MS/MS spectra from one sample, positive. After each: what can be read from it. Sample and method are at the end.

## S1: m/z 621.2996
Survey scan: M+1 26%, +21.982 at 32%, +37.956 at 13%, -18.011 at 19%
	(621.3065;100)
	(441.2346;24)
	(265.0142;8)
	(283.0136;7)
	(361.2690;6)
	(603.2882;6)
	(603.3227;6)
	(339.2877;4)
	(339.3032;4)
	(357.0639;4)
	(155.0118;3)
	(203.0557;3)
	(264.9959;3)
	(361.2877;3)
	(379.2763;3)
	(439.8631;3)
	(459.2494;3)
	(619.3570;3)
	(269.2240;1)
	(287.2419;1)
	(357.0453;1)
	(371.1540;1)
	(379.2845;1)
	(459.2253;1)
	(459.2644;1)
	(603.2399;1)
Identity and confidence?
Neutral losses: H2O to 603.2882, C6H10O5 to 459.2494, C6H12O6 to 441.2346. Formula candidates: C31H45N2O11+ 0.15. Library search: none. Eluted at 4.0 min.

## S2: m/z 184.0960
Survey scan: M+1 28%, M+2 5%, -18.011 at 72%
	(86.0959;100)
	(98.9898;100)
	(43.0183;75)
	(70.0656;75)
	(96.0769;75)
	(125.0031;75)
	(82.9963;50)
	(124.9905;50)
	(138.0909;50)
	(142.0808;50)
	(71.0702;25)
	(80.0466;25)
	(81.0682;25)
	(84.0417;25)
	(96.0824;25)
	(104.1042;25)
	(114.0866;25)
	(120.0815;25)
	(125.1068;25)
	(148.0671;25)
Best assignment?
Neutral losses: CH2O2 to 138.0909. By mass alone: 120.0815 C8H10N+, 86.0959 C5H12N+, 70.0656 C4H8N+, 43.0183 C2H3O+. Often a marker: 120.0815 (phenylalanine immonium), 86.0959 (leucine or isoleucine immonium), 70.0656 (proline immonium); isomers are possible. No confident formula. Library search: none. Eluted at 4.1 min.

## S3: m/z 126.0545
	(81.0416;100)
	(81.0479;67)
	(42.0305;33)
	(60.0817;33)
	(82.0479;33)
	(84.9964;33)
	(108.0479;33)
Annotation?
Best ion formula, uncertain: C6H8NO2+. Much of the strong signal is not assigned to this ion. The spectrum may be mixed. Eluted at 4.1 min.

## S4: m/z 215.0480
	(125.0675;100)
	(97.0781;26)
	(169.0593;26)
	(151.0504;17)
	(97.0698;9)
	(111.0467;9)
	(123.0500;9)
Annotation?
Best ion formula, uncertain: C8H11N2O3S+. Another ion of the same compound would help confirm this. Much of the strong signal is not assigned to this ion. Eluted at 4.1 min.

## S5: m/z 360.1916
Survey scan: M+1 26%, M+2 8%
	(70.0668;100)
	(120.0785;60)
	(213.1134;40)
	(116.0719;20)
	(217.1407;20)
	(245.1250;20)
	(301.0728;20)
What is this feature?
Ion formula C19H26N3O4+; adduct and structure open. A better scan would help confirm this. Eluted at 4.1 min.

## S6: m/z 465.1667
	(244.0767;100) C8H15NNaO6+
	(226.0621;6)
	(273.0746;3)
	(465.1681;3) C16H30N2NaO12+ (precursor)
Annotation?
[2M+Na]+ of C8H15NO6; a weak lead is N-acetylglucosamine, CC(=O)NC1C(O)OC(CO)C(O)C1O or something close to it. Likely class: Organooxygen compounds. Another ion of the same compound would help confirm this. Estimated probability 0.52. Eluted at 4.1 min.

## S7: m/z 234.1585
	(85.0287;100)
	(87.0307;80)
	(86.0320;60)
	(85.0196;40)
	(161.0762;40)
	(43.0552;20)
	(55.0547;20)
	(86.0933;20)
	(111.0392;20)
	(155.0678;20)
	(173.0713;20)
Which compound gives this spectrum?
By mass alone: 55.0547 C4H7+, 43.0552 C3H7+. No confident formula. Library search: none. The spectrum may be mixed. Eluted at 4.1 min.

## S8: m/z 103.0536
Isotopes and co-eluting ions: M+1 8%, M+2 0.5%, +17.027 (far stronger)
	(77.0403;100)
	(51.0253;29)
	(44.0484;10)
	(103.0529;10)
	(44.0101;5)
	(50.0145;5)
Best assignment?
Ion formula C8H7+; adduct and structure open. Another ion of the same compound would help confirm this. Much of the strong signal is not assigned to this ion. Eluted at 4.1 min.

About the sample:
Sample origin: Homo sapiens
Instrument: ABI Sciex 6600 TripleTOF
Study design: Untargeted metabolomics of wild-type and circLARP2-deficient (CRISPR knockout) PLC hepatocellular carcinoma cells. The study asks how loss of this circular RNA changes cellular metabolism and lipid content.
This injection: strain: PLC/PRF/5 (PLC) hepatocellular carcinoma cell line; material: Cultured cells; genotype: wild type; chromatography: HILIC; ACQUITY UPLC BEH Amide (100 x 2.1mm,1.7um)
Study: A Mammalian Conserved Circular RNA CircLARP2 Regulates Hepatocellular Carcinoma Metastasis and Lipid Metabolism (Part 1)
